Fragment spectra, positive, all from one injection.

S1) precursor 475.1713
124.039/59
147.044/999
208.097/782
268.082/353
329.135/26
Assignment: Tentative composition C23H27N2O9+. This ion alone may not settle the call. Elutes at 4.0 min.
Peaks:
268.082 = C12H14NO6+
208.097 = C11H14NO3+
147.044 = C9H7O2+
124.039 = C6H6NO2+

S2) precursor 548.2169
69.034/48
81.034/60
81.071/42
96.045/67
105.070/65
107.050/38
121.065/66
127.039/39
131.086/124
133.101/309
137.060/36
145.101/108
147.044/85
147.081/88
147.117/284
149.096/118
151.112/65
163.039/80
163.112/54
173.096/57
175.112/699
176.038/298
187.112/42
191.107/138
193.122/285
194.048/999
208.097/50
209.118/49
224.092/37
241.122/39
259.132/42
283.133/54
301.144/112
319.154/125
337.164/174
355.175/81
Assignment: Low-mass fragments fit 163.112 C11H15O+, 151.112 C10H15O+, 149.096 C10H13O+, 147.117 C11H15+, 145.101 C11H13+, 133.101 C10H13+, 131.086 C10H11+, 121.065 C8H9O+, 105.070 C8H9+, 96.045 C5H6NO+, 81.034 C5H5O+. Tentative formulas, best first: C24H38NO11S+ 0.28. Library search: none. Elutes at 4.4 min.

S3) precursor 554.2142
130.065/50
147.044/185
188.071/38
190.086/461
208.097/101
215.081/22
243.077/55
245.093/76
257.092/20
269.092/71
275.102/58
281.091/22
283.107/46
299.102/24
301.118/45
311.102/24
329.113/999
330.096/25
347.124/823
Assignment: Tentative composition C28H32N3O9+. Elutes at 4.3 min.
Peaks:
347.124 = C17H19N2O6+
329.113 = C17H17N2O5+
301.118 = C16H17N2O4+
283.107 = C16H15N2O3+
275.102 = C14H15N2O4+
269.092 = C15H13N2O3+
245.093 = C13H13N2O3+
243.077 = C13H11N2O3+
208.097 = C11H14NO3+
190.086 = C11H12NO2+
147.044 = C9H7O2+
130.065 = C9H8N+

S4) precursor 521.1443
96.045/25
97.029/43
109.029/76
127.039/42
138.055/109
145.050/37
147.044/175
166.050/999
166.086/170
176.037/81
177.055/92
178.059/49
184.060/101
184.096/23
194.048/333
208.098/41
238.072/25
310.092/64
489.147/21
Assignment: Low-mass fragments fit 138.055 C7H8NO2+, 109.029 C6H5O2+. Formula: undetermined. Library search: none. Elutes at 4.1 min.

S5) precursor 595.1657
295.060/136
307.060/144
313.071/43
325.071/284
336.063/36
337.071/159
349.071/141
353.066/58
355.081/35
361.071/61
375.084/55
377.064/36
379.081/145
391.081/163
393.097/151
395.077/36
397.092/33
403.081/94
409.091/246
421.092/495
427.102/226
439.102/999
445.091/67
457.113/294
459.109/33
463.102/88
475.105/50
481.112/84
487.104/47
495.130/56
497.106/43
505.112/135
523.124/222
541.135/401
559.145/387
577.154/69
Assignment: Composition C27H31O15+; not identified further. Elutes at 4.2 min.
Peaks:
577.154 = C27H29O14+ (H2O lost)
559.145 = C27H27O13+ (2 H2O lost)
541.135 = C27H25O12+ (3 H2O lost)
523.124 = C27H23O11+ (H8O4 lost)
505.112 = C27H21O10+ (H10O5 lost)
495.130 = C26H23O10+
481.112 = C25H21O10+
463.102 = C25H19O9+
457.113 = C23H21O10+
445.091 = C25H17O8+
427.102 = C22H19O9+
353.066 = C19H13O7+
337.071 = C19H13O6+
325.071 = C18H13O6+
313.071 = C17H13O6+
307.060 = C18H11O5+
295.060 = C17H11O5+

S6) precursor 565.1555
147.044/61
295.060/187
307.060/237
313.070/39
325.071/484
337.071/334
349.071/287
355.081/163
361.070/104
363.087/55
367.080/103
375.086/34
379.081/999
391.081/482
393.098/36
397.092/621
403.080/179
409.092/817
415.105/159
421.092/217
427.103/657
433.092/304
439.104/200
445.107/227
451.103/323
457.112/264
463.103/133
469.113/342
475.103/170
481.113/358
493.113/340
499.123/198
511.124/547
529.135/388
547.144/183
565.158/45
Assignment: Composition C26H29O14+; not identified further. Elutes at 4.2 min.
Peaks:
565.158 = C26H29O14+ (precursor)
547.144 = C26H27O13+ (H2O lost)
529.135 = C26H25O12+ (2 H2O lost)
511.124 = C26H23O11+ (3 H2O lost)
499.123 = C25H23O11+ (CH6O3 lost)
493.113 = C26H21O10+ (H8O4 lost)
481.113 = C25H21O10+ (CH8O4 lost)
475.103 = C26H19O9+ (H10O5 lost)
469.113 = C24H21O10+ (C2H8O4 lost)
463.103 = C25H19O9+
457.112 = C23H21O10+
451.103 = C24H19O9+
439.104 = C23H19O9+
433.092 = C24H17O8+
427.103 = C22H19O9+
421.092 = C23H17O8+
403.080 = C23H15O7+
397.092 = C21H17O8+
367.080 = C20H15O7+
355.081 = C19H15O7+
337.071 = C19H13O6+
325.071 = C18H13O6+
307.060 = C18H11O5+
295.060 = C17H11O5+
147.044 = C9H7O2+

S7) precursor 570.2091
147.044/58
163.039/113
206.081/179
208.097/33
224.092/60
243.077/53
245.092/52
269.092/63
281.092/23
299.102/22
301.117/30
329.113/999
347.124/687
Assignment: Tentative formulas, best first: C28H32N3O10+ 0.08. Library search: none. Elutes at 4.2 min.

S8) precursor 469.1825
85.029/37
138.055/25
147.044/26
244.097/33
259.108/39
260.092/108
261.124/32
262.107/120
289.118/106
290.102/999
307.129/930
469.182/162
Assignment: Tentative composition C21H29N2O10+. This scan alone may not settle the call. Elutes at 4.4 min.
Peaks:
469.182 = C21H29N2O10+ (precursor)
307.129 = C15H19N2O5+
290.102 = C15H16NO5+
289.118 = C15H17N2O4+
262.107 = C14H16NO4+
260.092 = C14H14NO4+

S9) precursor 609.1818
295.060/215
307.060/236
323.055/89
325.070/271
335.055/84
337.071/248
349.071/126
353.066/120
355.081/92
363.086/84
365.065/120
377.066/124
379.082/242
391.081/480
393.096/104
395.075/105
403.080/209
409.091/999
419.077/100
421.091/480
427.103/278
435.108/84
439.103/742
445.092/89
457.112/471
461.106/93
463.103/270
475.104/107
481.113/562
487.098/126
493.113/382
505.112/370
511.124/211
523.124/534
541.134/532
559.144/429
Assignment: C28H33O15+; most likely C28H32O15 as [M+H]+. No structure assigned. Elutes at 4.3 min.
Peaks:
559.144 = C27H27O13+ (CH6O2 lost)
541.134 = C27H25O12+ (CH8O3 lost)
523.124 = C27H23O11+ (CH10O4 lost)
511.124 = C26H23O11+ (C2H10O4 lost)
505.112 = C27H21O10+
493.113 = C26H21O10+
481.113 = C25H21O10+
475.104 = C26H19O9+
463.103 = C25H19O9+
457.112 = C23H21O10+
445.092 = C25H17O8+
427.103 = C22H19O9+
355.081 = C19H15O7+
353.066 = C19H13O7+
337.071 = C19H13O6+
325.070 = C18H13O6+
323.055 = C18H11O6+
307.060 = C18H11O5+
295.060 = C17H11O5+

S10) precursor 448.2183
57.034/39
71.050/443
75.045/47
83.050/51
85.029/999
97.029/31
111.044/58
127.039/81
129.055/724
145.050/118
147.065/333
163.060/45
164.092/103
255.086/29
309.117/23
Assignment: Tentatively CC1OC(OC2C(O)C(CO)OC(OCCc3ccccc3)C2O)C(O)C(O)C1O or a related isomer (C20H30O10, [M+NH4]+). Elutes at 4.3 min.
Peaks:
164.092 = C6H14NO4+
163.060 = C6H11O5+
147.065 = C6H11O4+
145.050 = C6H9O4+
129.055 = C6H9O3+
127.039 = C6H7O3+
111.044 = C6H7O2+
85.029 = C4H5O2+
83.050 = C5H7O+
75.045 = C3H7O2+
71.050 = C4H7O+
Ranked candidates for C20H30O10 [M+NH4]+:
2-Phenylethyl D-rutinoside, CC1OC(OCC2OC(OCCc3ccccc3)C(O)C(O)C2O)C(O)C(O)C1O (30%)
CC1OC(OC2C(O)C(CO)OC(OCCc3ccccc3)C2O)C(O)C(O)C1O (5%)
CC1OC(OC2C(OCCc3ccccc3)OC(CO)C(O)C2O)C(O)C(O)C1O (4%)
not listed (61%)

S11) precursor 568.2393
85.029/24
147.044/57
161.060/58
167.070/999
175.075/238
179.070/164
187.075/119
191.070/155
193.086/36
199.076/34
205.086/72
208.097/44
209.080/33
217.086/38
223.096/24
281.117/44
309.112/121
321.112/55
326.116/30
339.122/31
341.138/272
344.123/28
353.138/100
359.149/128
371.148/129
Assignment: Tentatively Scorzonoside, COc1cc(C2Oc3c(OC)cc(C=CCO)cc3C2CO)cc(OC)c1OC1OC(CO)C(O)C(O)C1O or a related isomer (C27H34O12, [M+NH4]+). Elutes at 4.4 min.
Peaks:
371.148 = C21H23O6+
359.149 = C20H23O6+
341.138 = C20H21O5+
309.112 = C19H17O4+
281.117 = C18H17O3+
208.097 = C11H14NO3+
205.086 = C12H13O3+
191.070 = C11H11O3+
187.075 = C12H11O2+
179.070 = C10H11O3+
175.075 = C11H11O2+
167.070 = C9H11O3+
161.060 = C10H9O2+
147.044 = C9H7O2+
Ranked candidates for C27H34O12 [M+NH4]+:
Scorzonoside, COc1cc(C2Oc3c(OC)cc(C=CCO)cc3C2CO)cc(OC)c1OC1OC(CO)C(O)C(O)C1O (13%)
COc1cc(C2Oc3c(OC)cc(C=CCO)cc3C2COC2OC(CO)C(O)C(O)C2O)cc(OC)c1O (4%)
not listed (83%)

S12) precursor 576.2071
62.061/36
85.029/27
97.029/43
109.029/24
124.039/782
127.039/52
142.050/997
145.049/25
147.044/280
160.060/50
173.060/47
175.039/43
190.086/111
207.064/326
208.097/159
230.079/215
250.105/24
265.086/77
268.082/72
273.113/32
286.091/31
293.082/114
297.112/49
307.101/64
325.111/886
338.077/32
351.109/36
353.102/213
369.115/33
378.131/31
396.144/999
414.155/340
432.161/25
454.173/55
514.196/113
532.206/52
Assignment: Tentative composition C28H34NO12+. This scan alone may not settle the call. Elutes at 4.4 min.
Peaks:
454.173 = C21H28NO10+
414.155 = C22H24NO7+
396.144 = C22H22NO6+
353.102 = C20H17O6+
297.112 = C18H17O4+
293.082 = C18H13O4+
268.082 = C12H14NO6+
265.086 = C17H13O3+
230.079 = C10H14O6+•
208.097 = C11H14NO3+
207.064 = C11H11O4+
190.086 = C11H12NO2+
175.039 = C10H7O3+
173.060 = C11H9O2+
160.060 = C6H10NO4+
147.044 = C9H7O2+
142.050 = C6H8NO3+
127.039 = C6H7O3+
124.039 = C6H6NO2+
97.029 = C5H5O2+

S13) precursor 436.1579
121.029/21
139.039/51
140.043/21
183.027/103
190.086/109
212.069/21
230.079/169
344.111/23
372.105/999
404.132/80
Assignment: Tentative formulas, best first: C19H27NNaO9+ 0.64. Top candidate: [M+Na]+ of C19H27NO9. If C19H27NNaO9+: fragment formulas: 404.132 C18H23NNaO8+, 230.079 C11H13NNaO3+, 190.086 C11H12NO2+, 183.027 C6H8NaO5+, 139.039 C7H7O3+. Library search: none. Elutes at 4.0 min.

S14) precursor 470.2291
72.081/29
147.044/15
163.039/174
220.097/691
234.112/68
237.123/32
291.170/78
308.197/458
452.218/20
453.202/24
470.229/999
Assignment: Tentatively NCCCN(CCCCNC(=O)C=Cc1ccc(O)c(O)c1)C(=O)C=Cc1ccc(O)c(O)c1 or a related isomer (C25H31N3O6, [M+H]+). Elutes at 3.9 min.
Peaks:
470.229 = C25H32N3O6+ (precursor)
308.197 = C16H26N3O3+
291.170 = C16H23N2O3+
237.123 = C12H17N2O3+
234.112 = C13H16NO3+
220.097 = C12H14NO3+
163.039 = C9H7O3+
72.081 = C4H10N+
Ranked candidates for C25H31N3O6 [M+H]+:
Di-caffeoyl-spermidine, O=C(C=Cc1ccc(O)c(O)c1)NCCCCNCCCNC(=O)C=Cc1ccc(O)c(O)c1 (30%)
NCCCCN(CCCNC(=O)C=Cc1ccc(O)c(O)c1)C(=O)C=Cc1ccc(O)c(O)c1 (11%)
NCCCN(CCCCNC(=O)C=Cc1ccc(O)c(O)c1)C(=O)C=Cc1ccc(O)c(O)c1 (6%)
not listed (53%)

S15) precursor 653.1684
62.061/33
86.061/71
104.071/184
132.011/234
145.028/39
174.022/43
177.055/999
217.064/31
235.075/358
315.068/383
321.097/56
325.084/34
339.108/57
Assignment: Tentative composition C29H33O17+. This scan alone may not settle the call. Elutes at 4.0 min.
Peaks:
339.108 = C16H19O8+
321.097 = C16H17O7+
235.075 = C16H11O2+
177.055 = C10H9O3+
Ranked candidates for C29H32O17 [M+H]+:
CC(=O)OCC1OC(Oc2c(-c3ccc(O)cc3)oc3cc(OC4OC(CO)C(O)C(O)C4O)cc(O)c3c2=O)C(O)C(O)C1O (18%)
Luteolin 7-(6'''-acetylallosyl-(1->2)-glucoside), CC(=O)OCC1OC(OC2C(Oc3cc(O)c4c(=O)cc(-c5ccc(O)c(O)c5)oc4c3)OC(CO)C(O)C2O)C(O)C(O)C1O (4%)
not listed (78%)

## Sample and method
Organism: Pachystachys lutea
Instrument: Orbitrap Fusion
Setting: botanical garden, adult live plants
Material: leaf
Data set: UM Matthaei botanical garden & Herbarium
